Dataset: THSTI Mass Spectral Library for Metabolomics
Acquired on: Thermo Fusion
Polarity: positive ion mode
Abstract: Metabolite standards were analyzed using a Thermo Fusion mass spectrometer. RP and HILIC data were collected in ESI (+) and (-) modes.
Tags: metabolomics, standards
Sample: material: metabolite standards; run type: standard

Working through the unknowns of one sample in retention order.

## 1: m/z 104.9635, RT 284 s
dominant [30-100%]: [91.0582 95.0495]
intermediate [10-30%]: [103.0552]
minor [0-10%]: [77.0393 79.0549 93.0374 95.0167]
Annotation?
No confident match or formula.

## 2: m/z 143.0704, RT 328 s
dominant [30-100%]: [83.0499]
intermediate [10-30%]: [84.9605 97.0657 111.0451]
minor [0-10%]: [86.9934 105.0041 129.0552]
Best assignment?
Ion C7H11O3+, likely [M+H]+ of C7H10O3; structure open.
Fragment ions: 129.0552 C6H9O3+ (CH2 lost) | 111.0451 C6H7O2+ (CH4O lost) | 97.0657 C6H9O+ (CH2O2 lost) | 83.0499 C5H7O+ (C2H4O2 lost)
Ranked candidates for C7H10O3 [M+H]+: 2-methoxy-3,4-dimethyl-2H-furan-5-one, COC1OC(=O)C(C)=C1C 0.12 | mesifurane, COC1=C(C)OC(C)C1=O 0.06 | something else 0.82

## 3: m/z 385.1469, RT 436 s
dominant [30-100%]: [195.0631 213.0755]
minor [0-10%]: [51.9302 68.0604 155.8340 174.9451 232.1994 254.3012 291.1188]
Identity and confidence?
Best ion formula, uncertain: C16H26NaO9+.
Fragment ions: 213.0755 C8H14NaO5+ | 195.0631 C8H12NaO4+

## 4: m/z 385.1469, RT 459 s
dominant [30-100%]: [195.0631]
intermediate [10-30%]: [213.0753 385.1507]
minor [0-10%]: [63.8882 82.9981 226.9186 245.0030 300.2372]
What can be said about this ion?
Best ion formula, uncertain: C16H26NaO9+.
Fragment ions: 385.1507 C16H26NaO9+ precursor | 213.0753 C8H14NaO5+ | 195.0631 C8H12NaO4+ | 82.9981 H3O5+

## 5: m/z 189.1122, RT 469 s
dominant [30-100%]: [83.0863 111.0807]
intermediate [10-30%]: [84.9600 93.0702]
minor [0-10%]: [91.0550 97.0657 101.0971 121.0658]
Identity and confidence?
[M+H]+ of C9H16O4; best candidate, uncertain: Suberic acid monomethyl ester, COC(=O)CCCCCCC(=O)O.
Fragment ions: 121.0658 C8H9O+ (CH8O3 lost) | 111.0807 C7H11O+ (C2H6O3 lost) | 101.0971 C6H13O+ (C3H4O3 lost) | 97.0657 C6H9O+ (C3H8O3 lost) | 93.0702 C7H9+ (C2H8O4 lost) | 91.0550 C7H7+ (C2H10O4 lost) | 83.0863 C6H11+
Ranked candidates for C9H16O4 [M+H]+: Suberic acid monomethyl ester, COC(=O)CCCCCCC(=O)O 0.55 | Azelaic acid, O=C(O)CCCCCCCC(=O)O 0.10 | something else 0.35

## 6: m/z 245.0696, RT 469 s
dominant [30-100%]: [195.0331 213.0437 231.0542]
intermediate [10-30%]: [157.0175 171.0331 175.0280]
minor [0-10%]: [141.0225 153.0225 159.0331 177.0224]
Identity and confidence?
Ion C10H14ClN2O3+, likely [M+H]+ of C10H13ClN2O3; structure open.
Fragment ions: 231.0542 C9H12ClN2O3+ (CH2 lost) | 213.0437 C9H10ClN2O2+ (CH4O lost) | 195.0331 C9H8ClN2O+ (CH6O2 lost) | 177.0224 C9H6ClN2+ (CH8O3 lost) | 175.0280 C6H8ClN2O2+ (C4H6O lost) | 171.0331 C7H8ClN2O+ (C3H6O2 lost) | 159.0331 C6H8ClN2O+ (C4H6O2 lost) | 157.0175 C6H6ClN2O+ (C4H8O2 lost) | 153.0225 C7H6ClN2+ (C3H8O3 lost) | 141.0225 C6H6ClN2+

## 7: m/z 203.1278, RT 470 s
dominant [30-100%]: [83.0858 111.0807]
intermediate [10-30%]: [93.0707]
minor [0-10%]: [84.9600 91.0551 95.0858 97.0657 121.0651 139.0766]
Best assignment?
[M+H]+ of C10H18O4; best candidate, uncertain: 8-ethoxy-8-oxooctanoic acid, CCOC(=O)CCCCCCC(=O)O.
Fragment ions: 139.0766 C8H11O2+ (C2H8O2 lost) | 121.0651 C8H9O+ (C2H10O3 lost) | 111.0807 C7H11O+ (C3H8O3 lost) | 97.0657 C6H9O+ | 95.0858 C7H11+ | 93.0707 C7H9+ | 91.0551 C7H7+ | 83.0858 C6H11+
Ranked candidates for C10H18O4 [M+H]+: 8-ethoxy-8-oxooctanoic acid, CCOC(=O)CCCCCCC(=O)O 0.65 | Sebacic acid, O=C(O)CCCCCCCCC(=O)O 0.04 | something else 0.31

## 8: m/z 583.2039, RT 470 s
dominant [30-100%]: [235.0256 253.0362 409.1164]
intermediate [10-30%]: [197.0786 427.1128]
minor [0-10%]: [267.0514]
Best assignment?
Tentative formulas, best first: C28H31N4O10+ 0.15.

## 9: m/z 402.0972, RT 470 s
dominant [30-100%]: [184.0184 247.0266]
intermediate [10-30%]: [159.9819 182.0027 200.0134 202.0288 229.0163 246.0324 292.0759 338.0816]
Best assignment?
Tentative formulas, best first: C15H20N3O8S+ 0.64. The first would be C15H19N3O8S as [M+H]+. If C15H20N3O8S+: fragment formulas: 338.0816 C14H16N3O5S+, 292.0759 C13H14N3O3S+, 202.0288 C6H8N3O3S+, 200.0134 C6H6N3O3S+, 184.0184 C6H6N3O2S+, 182.0027 C6H4N3O2S+, 159.9819 C3H2N3O3S+.

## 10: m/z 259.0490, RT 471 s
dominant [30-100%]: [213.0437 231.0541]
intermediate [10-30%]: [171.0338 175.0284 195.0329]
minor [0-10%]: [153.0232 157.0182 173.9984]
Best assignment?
Tentative formulas, best first: C10H12ClN2O4+ 0.17. Mass differences fit CH2O2 to 213.0437, CH2O2 + H2O to 195.0329.

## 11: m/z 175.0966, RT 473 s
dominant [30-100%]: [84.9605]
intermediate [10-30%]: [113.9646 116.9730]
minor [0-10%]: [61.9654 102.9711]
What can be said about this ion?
Ion C8H15O4+, likely [M+H]+ of C8H14O4; structure open. Much of the strong signal is not assigned to this ion.

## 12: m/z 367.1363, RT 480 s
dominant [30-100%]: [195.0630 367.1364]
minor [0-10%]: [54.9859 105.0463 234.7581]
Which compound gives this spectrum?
Unassigned.

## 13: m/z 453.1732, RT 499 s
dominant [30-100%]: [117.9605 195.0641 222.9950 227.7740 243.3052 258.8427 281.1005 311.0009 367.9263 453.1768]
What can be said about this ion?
Best ion formula, uncertain: C20H30NaO10+.

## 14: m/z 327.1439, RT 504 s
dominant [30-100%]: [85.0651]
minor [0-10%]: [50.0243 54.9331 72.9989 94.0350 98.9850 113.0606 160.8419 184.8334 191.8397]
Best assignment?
Fragments with one fitting formula: 113.0606 C6H9O2+, 85.0651 C5H9O+.

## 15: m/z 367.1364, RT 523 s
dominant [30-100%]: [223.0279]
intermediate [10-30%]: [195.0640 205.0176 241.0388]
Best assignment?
Unassigned.

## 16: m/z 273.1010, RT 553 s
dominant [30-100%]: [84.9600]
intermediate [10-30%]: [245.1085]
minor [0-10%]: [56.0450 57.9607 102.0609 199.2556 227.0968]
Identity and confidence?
Probably not a sample metabolite as such: calcium adduct ion, CaC11H21O5+.

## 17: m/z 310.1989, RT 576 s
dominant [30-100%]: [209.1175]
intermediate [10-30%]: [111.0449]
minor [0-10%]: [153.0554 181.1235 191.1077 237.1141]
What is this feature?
Not annotated.

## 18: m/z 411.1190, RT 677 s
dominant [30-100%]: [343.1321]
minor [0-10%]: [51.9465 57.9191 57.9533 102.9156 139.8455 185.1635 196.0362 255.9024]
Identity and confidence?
Tentative formulas, best first: C21H19N2O7+ 0.20.
